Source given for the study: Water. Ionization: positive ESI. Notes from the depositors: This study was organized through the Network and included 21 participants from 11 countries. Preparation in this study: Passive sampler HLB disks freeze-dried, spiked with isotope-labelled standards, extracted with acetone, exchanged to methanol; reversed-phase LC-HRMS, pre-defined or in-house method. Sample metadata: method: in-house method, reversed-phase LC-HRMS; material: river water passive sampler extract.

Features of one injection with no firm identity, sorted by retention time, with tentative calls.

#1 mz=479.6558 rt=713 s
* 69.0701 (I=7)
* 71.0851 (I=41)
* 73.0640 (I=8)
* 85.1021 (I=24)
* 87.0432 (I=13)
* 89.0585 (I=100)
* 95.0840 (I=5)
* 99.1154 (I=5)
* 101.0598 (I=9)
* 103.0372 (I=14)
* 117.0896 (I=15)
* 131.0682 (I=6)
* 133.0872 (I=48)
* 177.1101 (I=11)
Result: Fragments with one fitting formula: 101.0598 C5H9O2+, 69.0701 C5H9+.

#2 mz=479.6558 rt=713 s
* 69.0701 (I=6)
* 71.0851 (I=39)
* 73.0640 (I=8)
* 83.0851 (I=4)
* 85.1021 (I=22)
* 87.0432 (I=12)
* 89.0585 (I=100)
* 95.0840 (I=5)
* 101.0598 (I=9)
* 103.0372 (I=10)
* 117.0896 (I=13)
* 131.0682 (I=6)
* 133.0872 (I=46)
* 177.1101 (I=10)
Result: Fragments with one fitting formula: 101.0598 C5H9O2+, 69.0701 C5H9+.

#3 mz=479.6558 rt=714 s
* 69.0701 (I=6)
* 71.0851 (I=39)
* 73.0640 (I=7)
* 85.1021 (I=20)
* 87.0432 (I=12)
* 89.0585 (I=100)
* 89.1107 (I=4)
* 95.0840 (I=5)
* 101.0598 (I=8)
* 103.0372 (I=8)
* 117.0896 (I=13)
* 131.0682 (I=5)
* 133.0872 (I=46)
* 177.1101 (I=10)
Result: Fragments with one fitting formula: 101.0598 C5H9O2+, 69.0701 C5H9+.

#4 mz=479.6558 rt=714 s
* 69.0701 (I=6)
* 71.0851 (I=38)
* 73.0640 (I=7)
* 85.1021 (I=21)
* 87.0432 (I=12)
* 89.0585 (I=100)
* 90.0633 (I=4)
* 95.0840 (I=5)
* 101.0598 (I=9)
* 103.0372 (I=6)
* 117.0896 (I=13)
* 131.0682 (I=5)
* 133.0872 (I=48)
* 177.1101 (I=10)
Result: Fragments with one fitting formula: 101.0598 C5H9O2+, 69.0701 C5H9+.

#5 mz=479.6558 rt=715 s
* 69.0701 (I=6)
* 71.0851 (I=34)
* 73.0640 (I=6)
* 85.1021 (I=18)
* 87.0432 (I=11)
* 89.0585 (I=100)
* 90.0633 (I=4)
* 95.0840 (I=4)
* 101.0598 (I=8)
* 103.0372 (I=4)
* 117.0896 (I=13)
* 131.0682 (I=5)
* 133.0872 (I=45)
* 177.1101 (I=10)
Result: Fragments with one fitting formula: 101.0598 C5H9O2+, 69.0701 C5H9+.

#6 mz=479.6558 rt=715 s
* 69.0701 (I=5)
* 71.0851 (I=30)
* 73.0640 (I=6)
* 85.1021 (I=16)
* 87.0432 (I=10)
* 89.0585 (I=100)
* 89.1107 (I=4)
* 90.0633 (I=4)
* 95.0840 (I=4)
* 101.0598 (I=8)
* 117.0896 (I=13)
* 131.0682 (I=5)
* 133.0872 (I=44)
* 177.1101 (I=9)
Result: Likely siloxane background ion. This scan alone may not settle the call.

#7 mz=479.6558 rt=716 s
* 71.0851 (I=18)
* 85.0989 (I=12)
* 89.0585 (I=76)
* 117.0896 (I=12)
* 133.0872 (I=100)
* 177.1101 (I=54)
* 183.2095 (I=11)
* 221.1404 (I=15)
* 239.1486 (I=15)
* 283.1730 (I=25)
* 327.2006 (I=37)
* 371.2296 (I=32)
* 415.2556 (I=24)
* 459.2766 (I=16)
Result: Likely siloxane background ion. This scan alone may not settle the call.

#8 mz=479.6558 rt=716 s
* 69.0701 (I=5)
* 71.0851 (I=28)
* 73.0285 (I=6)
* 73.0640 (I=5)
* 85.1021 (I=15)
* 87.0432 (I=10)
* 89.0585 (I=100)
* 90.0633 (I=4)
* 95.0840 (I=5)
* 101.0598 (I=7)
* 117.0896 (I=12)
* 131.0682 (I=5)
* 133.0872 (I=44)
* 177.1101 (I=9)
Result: Likely siloxane background ion. This scan alone may not settle the call.

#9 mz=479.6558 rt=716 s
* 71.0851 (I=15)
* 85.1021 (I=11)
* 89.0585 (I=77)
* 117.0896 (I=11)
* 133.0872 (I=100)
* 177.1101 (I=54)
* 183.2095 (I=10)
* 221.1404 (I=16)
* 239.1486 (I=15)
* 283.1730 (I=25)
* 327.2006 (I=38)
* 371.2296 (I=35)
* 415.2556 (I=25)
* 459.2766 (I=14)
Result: Likely siloxane background ion. This scan alone may not settle the call.

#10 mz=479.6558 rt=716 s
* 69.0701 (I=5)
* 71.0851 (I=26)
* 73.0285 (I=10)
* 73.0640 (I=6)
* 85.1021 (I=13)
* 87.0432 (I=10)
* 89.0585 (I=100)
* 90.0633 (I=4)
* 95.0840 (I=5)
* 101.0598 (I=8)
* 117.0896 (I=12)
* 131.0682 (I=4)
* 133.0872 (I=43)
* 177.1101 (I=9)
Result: Likely siloxane background ion. This scan alone may not settle the call.

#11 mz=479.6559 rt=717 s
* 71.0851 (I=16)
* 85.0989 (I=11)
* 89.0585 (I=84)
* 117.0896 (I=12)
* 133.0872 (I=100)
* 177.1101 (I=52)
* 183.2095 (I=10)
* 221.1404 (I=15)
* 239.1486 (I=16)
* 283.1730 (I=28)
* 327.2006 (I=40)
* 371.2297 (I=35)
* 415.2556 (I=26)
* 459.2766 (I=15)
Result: Likely siloxane background ion. This scan alone may not settle the call.

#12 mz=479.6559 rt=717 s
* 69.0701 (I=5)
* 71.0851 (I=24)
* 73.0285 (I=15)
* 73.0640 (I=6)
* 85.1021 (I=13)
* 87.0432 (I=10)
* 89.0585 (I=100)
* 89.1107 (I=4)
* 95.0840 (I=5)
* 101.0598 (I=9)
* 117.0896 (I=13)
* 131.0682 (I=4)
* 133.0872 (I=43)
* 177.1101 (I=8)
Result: Likely siloxane background ion. This scan alone may not settle the call.

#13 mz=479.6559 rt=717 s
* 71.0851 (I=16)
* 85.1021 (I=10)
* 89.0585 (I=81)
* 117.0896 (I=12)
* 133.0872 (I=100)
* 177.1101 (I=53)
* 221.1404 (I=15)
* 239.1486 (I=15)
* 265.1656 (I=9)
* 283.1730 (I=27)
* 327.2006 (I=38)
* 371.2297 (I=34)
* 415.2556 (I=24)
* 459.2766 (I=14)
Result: Likely siloxane background ion. This scan alone may not settle the call.

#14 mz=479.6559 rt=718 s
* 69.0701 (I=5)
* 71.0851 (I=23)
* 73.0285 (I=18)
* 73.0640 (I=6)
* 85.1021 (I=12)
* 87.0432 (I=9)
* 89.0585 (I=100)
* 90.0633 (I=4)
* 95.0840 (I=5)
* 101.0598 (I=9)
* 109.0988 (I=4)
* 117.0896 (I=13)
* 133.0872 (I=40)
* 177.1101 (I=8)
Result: Likely siloxane background ion. This scan alone may not settle the call.

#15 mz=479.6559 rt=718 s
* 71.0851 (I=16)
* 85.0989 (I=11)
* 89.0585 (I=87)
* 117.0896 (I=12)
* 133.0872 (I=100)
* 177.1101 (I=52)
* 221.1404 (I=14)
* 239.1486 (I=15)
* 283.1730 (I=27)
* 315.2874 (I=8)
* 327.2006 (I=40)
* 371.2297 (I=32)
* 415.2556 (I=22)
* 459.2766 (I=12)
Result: Likely siloxane background ion. This scan alone may not settle the call.

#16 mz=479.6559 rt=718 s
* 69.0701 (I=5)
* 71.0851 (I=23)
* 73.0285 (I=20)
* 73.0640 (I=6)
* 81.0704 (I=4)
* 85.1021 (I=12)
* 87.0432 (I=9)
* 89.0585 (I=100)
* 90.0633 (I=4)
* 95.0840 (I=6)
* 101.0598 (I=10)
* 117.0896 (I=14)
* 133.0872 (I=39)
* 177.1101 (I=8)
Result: Likely siloxane background ion. This scan alone may not settle the call.

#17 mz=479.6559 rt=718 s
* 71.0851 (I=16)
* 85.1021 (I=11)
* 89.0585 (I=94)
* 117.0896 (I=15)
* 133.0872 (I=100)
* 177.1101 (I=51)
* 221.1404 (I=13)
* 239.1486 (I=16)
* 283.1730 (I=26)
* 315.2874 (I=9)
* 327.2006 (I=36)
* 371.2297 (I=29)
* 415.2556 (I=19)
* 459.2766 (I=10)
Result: Likely siloxane background ion. This scan alone may not settle the call.

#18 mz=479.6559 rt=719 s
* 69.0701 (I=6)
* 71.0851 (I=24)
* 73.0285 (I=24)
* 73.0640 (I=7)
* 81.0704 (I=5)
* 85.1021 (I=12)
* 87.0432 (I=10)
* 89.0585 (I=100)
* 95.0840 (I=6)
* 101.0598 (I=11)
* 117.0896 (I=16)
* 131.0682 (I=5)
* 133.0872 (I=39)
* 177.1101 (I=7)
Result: Likely siloxane background ion. This scan alone may not settle the call.

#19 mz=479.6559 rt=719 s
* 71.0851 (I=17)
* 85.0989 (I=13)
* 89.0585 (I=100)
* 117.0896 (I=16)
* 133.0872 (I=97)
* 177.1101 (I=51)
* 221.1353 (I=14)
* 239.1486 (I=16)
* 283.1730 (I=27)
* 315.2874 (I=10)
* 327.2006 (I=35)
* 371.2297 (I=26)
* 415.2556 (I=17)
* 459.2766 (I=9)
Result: Likely siloxane background ion. This scan alone may not settle the call.

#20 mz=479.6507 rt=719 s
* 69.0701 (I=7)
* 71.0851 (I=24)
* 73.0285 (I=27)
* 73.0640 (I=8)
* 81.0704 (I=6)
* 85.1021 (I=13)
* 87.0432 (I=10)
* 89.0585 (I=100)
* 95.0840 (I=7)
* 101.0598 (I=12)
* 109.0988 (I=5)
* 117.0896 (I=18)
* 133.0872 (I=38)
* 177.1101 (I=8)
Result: Fragments with one fitting formula: 101.0598 C5H9O2+, 73.0285 C3H5O2+, 69.0701 C5H9+.

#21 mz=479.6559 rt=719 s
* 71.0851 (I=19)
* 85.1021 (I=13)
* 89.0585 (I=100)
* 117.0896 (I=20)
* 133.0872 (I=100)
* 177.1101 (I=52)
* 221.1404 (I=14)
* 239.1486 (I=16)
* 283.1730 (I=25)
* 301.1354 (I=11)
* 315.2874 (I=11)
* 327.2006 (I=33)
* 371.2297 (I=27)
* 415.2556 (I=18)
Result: Likely siloxane background ion. This scan alone may not settle the call.

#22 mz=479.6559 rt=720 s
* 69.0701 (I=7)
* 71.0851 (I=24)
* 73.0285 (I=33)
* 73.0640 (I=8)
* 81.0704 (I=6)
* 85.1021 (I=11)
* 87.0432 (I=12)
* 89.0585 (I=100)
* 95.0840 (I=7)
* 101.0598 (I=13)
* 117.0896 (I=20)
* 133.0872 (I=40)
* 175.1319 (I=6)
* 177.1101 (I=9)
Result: Likely siloxane background ion. This scan alone may not settle the call.

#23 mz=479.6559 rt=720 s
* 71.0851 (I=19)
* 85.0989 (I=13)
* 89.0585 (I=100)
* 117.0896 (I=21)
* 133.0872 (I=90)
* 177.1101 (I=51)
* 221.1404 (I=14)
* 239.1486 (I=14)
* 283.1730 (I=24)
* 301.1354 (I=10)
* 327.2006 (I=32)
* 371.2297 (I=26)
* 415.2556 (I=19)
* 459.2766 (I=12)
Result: Likely siloxane background ion. This scan alone may not settle the call.

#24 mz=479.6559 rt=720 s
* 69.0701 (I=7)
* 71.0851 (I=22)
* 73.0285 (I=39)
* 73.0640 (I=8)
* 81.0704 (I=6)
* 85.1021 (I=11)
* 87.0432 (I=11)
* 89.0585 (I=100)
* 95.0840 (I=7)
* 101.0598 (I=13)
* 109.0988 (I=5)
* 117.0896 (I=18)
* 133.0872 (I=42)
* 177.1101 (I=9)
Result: Likely siloxane background ion. This scan alone may not settle the call.

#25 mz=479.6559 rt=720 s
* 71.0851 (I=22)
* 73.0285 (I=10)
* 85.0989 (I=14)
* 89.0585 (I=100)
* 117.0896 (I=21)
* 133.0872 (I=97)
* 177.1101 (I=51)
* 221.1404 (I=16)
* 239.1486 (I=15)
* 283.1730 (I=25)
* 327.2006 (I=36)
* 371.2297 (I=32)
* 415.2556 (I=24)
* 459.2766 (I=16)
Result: Likely siloxane background ion. This scan alone may not settle the call.

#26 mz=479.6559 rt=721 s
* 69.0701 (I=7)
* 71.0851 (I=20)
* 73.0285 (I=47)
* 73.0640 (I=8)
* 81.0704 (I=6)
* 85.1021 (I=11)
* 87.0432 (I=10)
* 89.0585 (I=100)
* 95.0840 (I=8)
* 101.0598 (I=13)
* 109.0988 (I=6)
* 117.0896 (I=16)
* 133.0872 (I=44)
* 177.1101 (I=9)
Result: Likely siloxane background ion. This scan alone may not settle the call.

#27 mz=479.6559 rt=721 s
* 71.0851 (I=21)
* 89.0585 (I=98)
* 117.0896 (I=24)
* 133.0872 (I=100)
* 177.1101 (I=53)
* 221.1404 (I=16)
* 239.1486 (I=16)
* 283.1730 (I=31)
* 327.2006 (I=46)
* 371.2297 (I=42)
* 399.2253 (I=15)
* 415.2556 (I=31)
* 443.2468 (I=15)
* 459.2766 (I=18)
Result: Likely siloxane background ion. This scan alone may not settle the call.

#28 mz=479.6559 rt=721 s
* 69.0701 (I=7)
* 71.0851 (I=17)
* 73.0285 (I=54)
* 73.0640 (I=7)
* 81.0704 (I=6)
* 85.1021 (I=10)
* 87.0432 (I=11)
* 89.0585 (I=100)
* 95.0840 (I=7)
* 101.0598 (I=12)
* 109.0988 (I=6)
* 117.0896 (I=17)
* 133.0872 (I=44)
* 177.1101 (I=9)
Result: Likely siloxane background ion. This scan alone may not settle the call.

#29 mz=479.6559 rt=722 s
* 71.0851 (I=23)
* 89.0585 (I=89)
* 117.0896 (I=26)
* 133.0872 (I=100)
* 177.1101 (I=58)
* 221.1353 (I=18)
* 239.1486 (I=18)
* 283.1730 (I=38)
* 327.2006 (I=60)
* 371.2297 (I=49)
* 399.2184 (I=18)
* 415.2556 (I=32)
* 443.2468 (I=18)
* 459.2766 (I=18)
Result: Likely siloxane background ion. This scan alone may not settle the call.
